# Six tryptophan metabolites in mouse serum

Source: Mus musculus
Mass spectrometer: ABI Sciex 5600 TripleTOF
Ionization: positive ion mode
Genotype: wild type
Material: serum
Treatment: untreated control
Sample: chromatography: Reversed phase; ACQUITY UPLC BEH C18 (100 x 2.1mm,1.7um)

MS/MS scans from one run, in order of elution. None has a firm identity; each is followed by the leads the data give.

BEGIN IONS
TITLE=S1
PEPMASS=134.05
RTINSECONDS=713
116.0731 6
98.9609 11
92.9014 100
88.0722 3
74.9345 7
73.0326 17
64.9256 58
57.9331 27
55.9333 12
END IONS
Likely inorganic or metal-containing ion. Confidence 0.80.

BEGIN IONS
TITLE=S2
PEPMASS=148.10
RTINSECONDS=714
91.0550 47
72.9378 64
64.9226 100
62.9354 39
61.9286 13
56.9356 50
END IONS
Likely inorganic or metal-containing ion. A better scan would help confirm this. Confidence 0.78.

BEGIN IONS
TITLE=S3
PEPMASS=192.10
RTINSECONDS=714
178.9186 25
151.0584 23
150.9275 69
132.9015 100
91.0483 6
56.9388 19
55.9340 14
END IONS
Likely inorganic or metal-containing ion. A better scan would help confirm this. Confidence 0.78.

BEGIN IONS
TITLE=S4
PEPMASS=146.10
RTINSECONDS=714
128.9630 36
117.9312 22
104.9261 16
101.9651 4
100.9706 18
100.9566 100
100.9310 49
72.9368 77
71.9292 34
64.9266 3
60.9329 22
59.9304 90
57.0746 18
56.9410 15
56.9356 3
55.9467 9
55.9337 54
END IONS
Likely inorganic or metal-containing ion. Confidence 0.80.

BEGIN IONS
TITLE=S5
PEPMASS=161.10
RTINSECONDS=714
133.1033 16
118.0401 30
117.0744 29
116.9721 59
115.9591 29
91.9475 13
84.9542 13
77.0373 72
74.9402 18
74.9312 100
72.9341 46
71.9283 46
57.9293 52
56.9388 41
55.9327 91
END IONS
Likely inorganic or metal-containing ion. A better scan would help confirm this. Confidence 0.78. The spectrum may be mixed.

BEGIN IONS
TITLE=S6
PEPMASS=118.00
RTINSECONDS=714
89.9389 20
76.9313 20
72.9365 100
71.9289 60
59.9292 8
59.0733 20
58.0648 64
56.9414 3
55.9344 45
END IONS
Likely inorganic or metal-containing ion. Confidence 0.80.

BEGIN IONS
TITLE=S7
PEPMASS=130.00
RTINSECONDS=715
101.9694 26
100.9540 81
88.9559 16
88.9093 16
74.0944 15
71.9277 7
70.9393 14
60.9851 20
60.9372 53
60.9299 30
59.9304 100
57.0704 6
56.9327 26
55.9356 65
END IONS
Likely inorganic or metal-containing ion. Confidence 0.80.

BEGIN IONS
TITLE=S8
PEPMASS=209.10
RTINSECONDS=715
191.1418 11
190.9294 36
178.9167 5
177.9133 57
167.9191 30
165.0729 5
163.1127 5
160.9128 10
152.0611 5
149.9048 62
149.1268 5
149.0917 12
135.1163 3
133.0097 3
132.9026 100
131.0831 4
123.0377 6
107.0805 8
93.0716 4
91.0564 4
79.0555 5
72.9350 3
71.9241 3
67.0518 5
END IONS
Likely inorganic or metal-containing ion. Confidence 0.80.

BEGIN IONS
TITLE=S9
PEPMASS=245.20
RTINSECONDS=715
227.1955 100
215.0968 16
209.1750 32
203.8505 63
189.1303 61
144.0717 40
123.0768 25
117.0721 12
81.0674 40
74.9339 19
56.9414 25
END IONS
Likely inorganic or metal-containing ion. A better scan would help confirm this. Confidence 0.78.

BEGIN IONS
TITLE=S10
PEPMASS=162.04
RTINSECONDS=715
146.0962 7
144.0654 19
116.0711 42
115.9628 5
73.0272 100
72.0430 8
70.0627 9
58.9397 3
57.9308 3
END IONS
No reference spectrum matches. Formula: undetermined.

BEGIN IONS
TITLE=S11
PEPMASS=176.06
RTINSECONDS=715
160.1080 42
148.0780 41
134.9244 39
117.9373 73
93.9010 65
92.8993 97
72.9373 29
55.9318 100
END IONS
Likely inorganic or metal-containing ion. Confidence 0.80.

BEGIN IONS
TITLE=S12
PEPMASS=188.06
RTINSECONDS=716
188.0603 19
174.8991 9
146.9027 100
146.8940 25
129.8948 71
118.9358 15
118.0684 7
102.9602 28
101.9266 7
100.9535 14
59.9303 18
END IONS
Likely inorganic or metal-containing ion. Confidence 0.80.

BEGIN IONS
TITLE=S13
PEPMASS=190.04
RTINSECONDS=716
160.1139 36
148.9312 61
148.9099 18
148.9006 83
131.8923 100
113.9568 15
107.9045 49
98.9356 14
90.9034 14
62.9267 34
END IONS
Likely inorganic or metal-containing ion. Confidence 0.80.

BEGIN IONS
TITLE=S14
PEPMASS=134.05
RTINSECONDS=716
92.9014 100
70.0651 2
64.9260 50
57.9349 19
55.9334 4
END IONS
Likely inorganic or metal-containing ion. Confidence 0.80.

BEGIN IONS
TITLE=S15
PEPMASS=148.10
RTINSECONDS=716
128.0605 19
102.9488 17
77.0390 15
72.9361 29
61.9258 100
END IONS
Likely inorganic or metal-containing ion. A better scan would help confirm this. Confidence 0.78.

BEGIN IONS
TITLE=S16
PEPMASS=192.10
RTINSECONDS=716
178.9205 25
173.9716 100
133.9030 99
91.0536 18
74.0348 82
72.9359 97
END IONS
Likely inorganic or metal-containing ion. A better scan would help confirm this. Confidence 0.78.
